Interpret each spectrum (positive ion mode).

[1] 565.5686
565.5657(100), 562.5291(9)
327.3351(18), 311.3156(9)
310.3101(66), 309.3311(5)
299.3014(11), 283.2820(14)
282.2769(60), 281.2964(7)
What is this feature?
Tentatively N-[2-(hexadecanoylamino)ethyl]octadecanamide, CCCCCCCCCCCCCCCCCC(=O)NCCNC(=O)CCCCCCCCCCCCCCC or a related isomer (C36H72N2O2, [M+H]+). Observed at 12.6 min.
Possible structures for C36H72N2O2 [M+H]+ (probability): N-[2-(hexadecanoylamino)ethyl]octadecanamide, CCCCCCCCCCCCCCCCCC(=O)NCCNC(=O)CCCCCCCCCCCCCCC (52%); other (48%)
Annotated peaks: m/z 282.2769 C18H36NO+; m/z 299.3014 C18H39N2O+; m/z 310.3101 C20H40NO+; m/z 327.3351 C20H43N2O+; m/z 565.5657 precursor

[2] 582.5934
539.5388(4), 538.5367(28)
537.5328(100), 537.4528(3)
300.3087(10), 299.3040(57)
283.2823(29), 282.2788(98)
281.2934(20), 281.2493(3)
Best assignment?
Tentatively N-[2-(hexadecanoylamino)ethyl]octadecanamide, CCCCCCCCCCCCCCCCCC(=O)NCCNC(=O)CCCCCCCCCCCCCCC or a related isomer (C36H72N2O2, [M+NH4]+). Observed at 12.6 min.
Possible structures for C36H72N2O2 [M+NH4]+ (probability): N-[2-(hexadecanoylamino)ethyl]octadecanamide, CCCCCCCCCCCCCCCCCC(=O)NCCNC(=O)CCCCCCCCCCCCCCC (69%); other (31%)
Annotated peaks: m/z 281.2934 C18H37N2+; m/z 282.2788 C18H36NO+; m/z 299.3040 C18H39N2O+; m/z 537.5328 C34H69N2O2+ loss of C2H7N

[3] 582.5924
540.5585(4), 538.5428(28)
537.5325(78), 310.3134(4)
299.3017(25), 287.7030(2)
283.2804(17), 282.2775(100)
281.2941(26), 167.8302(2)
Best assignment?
Tentatively N-[2-(hexadecanoylamino)ethyl]octadecanamide, CCCCCCCCCCCCCCCCCC(=O)NCCNC(=O)CCCCCCCCCCCCCCC or a related isomer (C36H72N2O2, [M+NH4]+). Observed at 12.6 min.
Possible structures for C36H72N2O2 [M+NH4]+ (probability): N-[2-(hexadecanoylamino)ethyl]octadecanamide, CCCCCCCCCCCCCCCCCC(=O)NCCNC(=O)CCCCCCCCCCCCCCC (69%); other (31%)
Annotated peaks: m/z 281.2941 C18H37N2+; m/z 282.2775 C18H36NO+; m/z 299.3017 C18H39N2O+; m/z 537.5325 C34H69N2O2+ loss of C2H7N

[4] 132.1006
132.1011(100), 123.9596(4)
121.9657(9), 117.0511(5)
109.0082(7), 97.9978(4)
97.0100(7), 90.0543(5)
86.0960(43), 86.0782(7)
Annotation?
Tentatively Leucine, CC(C)CC(N)C(=O)O or a related isomer (C6H13NO2, [M+H]+). Likely class: Carboxylic acids and derivatives. Observed at 12.8 min.
Possible structures for C6H13NO2 [M+H]+ (probability): Leucine, CC(C)CC(N)C(=O)O (52%); other (48%)
Annotated peaks: m/z 86.0960 C5H12N+ loss of CH2O2; m/z 90.0543 C3H8NO2+ loss of C3H6; m/z 132.1011 precursor

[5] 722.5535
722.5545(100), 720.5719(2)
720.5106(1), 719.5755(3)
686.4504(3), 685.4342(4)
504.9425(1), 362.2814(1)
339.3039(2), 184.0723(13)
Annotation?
Not annotated. Observed at 12.9 min.

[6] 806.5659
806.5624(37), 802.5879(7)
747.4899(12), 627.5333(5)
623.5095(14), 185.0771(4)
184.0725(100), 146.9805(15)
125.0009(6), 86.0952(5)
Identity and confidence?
Ion C46H81NO8P+, likely [M+H]+ of C46H80NO8P; structure open. Likely class: Glycerophospholipids. Observed at 12.9 min.
Annotated peaks: m/z 86.0952 C5H12N+; m/z 184.0725 C5H15NO4P+; m/z 627.5333 C41H71O4+ loss of C5H10NO4P; m/z 747.4899 C43H72O8P+ loss of C3H9N; m/z 806.5624 precursor

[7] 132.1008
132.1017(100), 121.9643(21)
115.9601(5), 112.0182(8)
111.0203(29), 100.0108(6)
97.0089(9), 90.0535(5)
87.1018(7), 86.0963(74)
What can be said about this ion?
Tentatively Leucine, CC(C)CC(N)C(=O)O or a related isomer (C6H13NO2, [M+H]+). This scan alone may not settle the call. Observed at 12.9 min.
Possible structures for C6H13NO2 [M+H]+ (probability): Leucine, CC(C)CC(N)C(=O)O (56%); Isoleucine, CCC(C)C(N)C(=O)O (7%); other (37%)
Annotated peaks: m/z 86.0963 C5H12N+ loss of CH2O2; m/z 90.0535 C3H8NO2+ loss of C3H6; m/z 132.1017 precursor

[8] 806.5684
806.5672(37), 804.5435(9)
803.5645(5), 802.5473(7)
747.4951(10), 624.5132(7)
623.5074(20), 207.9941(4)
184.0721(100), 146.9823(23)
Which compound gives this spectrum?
Ion C46H81NO8P+, likely [M+H]+ of C46H80NO8P; structure open. Observed at 12.9 min.
Annotated peaks: m/z 146.9823 C4H4O4P+; m/z 184.0721 C5H15NO4P+; m/z 747.4951 C43H72O8P+ loss of C3H9N; m/z 806.5672 precursor

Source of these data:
Sample origin: Mus musculus
MS platform: maXis
Preparation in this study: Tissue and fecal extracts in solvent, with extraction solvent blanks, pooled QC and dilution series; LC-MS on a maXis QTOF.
Project: CalTech murine model autism study
MassIVE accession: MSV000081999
